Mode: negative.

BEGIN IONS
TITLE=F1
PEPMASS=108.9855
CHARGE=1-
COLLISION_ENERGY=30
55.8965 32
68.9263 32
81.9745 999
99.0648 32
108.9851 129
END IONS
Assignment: Reads as inorganic or metal-containing ion. Retention time: 0.8 min.

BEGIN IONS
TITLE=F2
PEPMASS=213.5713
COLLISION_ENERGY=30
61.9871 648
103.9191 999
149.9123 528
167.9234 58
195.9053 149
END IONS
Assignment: Reads as inorganic or metal-containing ion. Retention time: 2.7 min.

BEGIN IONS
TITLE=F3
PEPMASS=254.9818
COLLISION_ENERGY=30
71.0126 42 C3H3O2-
115.0026 149 C4H3O4-
126.9040 999
175.0241 867 C6H7O6-
254.9819 200 precursor
END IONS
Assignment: C6H7O9S-; most likely C6H8O9S as [M-H]-. No structure assigned. The spectrum may be mixed. Retention time: 1.2 min.
Ranked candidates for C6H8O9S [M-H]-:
  ascorbic acid 2-sulfate, O=C1OC(C(O)CO)C(O)=C1OS(=O)(=O)O 0.25
  Ascorbic acid 3-sulfate, O=C1OC(C(O)CO)C(OS(=O)(=O)O)=C1O 0.12
  other 0.63

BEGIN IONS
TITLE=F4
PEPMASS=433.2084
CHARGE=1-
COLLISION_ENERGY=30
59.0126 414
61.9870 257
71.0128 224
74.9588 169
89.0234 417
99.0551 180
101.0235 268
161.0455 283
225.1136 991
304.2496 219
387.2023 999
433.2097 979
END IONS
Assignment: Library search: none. Candidate ion formulas, none certain: C21H29N4O6- (score 0.42, explains 87%). Fragments with one fitting formula: 101.0235 C4H5O3-, 89.0234 C3H5O3-, 71.0128 C3H3O2-, 59.0126 C2H3O2-. Retention time: 3.7 min.

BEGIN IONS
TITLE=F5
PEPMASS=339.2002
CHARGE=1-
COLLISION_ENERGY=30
84.7976 10
183.0115 43 C8H7O3S-
339.2001 999 precursor
END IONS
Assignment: C19H31O3S-; most likely C19H32O3S as [M-H]-. No structure assigned. A better scan would help confirm this. Retention time: 1.2 min.

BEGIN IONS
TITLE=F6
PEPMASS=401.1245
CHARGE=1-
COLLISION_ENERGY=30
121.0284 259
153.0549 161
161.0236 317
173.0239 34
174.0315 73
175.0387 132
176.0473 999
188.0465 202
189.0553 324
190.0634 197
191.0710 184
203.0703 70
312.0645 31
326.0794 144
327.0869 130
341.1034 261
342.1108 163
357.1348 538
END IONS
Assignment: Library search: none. Candidate ion formulas, none certain: C22H17N4O4- (score 0.09, explains 98%). Retention time: 1.6 min.

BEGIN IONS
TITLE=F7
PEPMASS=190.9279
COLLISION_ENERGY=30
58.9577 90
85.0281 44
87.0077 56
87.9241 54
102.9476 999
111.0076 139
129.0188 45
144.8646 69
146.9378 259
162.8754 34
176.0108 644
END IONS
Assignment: Reads as inorganic or metal-containing ion. Retention time: 3.7 min.

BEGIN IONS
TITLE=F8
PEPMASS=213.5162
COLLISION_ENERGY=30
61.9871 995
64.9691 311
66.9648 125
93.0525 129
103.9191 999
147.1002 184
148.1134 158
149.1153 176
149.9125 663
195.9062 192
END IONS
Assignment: Reads as inorganic or metal-containing ion. The spectrum may be mixed. Retention time: 2.2 min.

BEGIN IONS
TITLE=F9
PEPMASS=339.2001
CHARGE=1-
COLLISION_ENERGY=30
183.0111 10 C8H7O3S-
184.0196 18
339.2001 999 precursor
END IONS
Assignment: C19H31O3S-; most likely C19H32O3S as [M-H]-. No structure assigned. Retention time: 1.2 min.

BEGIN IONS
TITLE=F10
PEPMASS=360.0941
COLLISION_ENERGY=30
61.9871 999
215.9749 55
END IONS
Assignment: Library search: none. Candidate ion formulas, none certain: C14H18NO10- (score 0.68, explains 93%). Retention time: 2.1 min.

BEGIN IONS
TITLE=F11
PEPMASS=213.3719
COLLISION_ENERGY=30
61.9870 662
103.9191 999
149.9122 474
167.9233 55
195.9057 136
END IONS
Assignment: Reads as inorganic or metal-containing ion. Retention time: 2.9 min.

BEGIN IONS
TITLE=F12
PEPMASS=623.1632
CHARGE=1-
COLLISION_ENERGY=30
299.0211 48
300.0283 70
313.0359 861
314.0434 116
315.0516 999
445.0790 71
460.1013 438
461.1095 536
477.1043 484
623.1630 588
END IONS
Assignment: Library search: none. No confident formula. Losses from the precursor: C6H10O4 to 477.1043, C6H10O5 to 461.1095. Retention time: 5.8 min.

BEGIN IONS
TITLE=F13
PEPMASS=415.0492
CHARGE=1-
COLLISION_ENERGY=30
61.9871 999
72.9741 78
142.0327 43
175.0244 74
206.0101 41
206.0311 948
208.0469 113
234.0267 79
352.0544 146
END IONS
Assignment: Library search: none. Candidate ion formulas, none certain: C14H16N4O7PS- (score 0.08, explains 97%). Retention time: 1.4 min.

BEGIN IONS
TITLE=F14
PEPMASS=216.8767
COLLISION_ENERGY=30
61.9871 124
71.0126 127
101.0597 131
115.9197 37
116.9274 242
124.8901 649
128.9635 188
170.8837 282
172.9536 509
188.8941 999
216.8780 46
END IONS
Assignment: Reads as inorganic or metal-containing ion. Retention time: 3.9 min.

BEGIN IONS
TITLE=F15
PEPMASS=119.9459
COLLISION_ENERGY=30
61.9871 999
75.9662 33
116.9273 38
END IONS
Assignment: Reads as inorganic or metal-containing ion. Retention time: 0.9 min.

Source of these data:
Species: Arabidopsis thaliana
MS platform: Thermo Q Exactive HF hybrid Orbitrap
This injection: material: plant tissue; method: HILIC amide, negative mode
Project: Arabidopsis Nit1 knockout metabolomics
